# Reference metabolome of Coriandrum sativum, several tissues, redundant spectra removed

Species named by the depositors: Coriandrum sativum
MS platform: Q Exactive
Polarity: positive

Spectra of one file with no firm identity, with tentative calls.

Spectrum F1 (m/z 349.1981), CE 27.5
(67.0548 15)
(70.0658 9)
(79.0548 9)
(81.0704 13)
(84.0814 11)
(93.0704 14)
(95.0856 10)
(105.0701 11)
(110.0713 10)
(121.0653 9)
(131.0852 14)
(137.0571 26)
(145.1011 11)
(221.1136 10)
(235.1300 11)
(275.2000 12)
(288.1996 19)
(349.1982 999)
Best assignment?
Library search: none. No formula scored well. Small ions: 145.1011 C11H13+, 131.0852 C10H11+, 121.0653 C8H9O+, 110.0713 C5H8N3+, 105.0701 C8H9+, 95.0856 C7H11+, 93.0704 C7H9+, 84.0814 C5H10N+, 81.0704 C6H9+, 79.0548 C6H7+, 70.0658 C4H8N+, 67.0548 C5H7+.

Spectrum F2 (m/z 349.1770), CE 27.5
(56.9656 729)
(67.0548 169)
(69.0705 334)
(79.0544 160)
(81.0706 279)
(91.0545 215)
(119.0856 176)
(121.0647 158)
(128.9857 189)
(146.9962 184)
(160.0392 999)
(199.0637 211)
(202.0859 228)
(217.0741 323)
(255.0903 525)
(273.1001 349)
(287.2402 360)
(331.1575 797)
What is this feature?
Probably not a sample metabolite as such: calcium adduct ion, CaC14H31NO6+. Confidence 0.53.

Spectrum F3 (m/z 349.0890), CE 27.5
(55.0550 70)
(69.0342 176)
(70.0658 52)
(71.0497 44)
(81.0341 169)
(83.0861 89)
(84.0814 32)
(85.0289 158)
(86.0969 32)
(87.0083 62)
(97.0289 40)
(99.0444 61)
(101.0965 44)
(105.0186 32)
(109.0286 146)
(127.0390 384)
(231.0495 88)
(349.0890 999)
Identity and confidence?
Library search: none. No formula scored well. Small ions: 127.0390 C6H7O3+, 109.0286 C6H5O2+, 105.0186 C3H5O4+, 101.0965 C6H13O+, 99.0444 C5H7O2+, 97.0289 C5H5O2+, 87.0083 C3H3O3+, 86.0969 C5H12N+, 85.0289 C4H5O2+, 84.0814 C5H10N+, 83.0861 C6H11+, 81.0341 C5H5O+, 71.0497 C4H7O+, 70.0658 C4H8N+, 69.0342 C4H5O+.
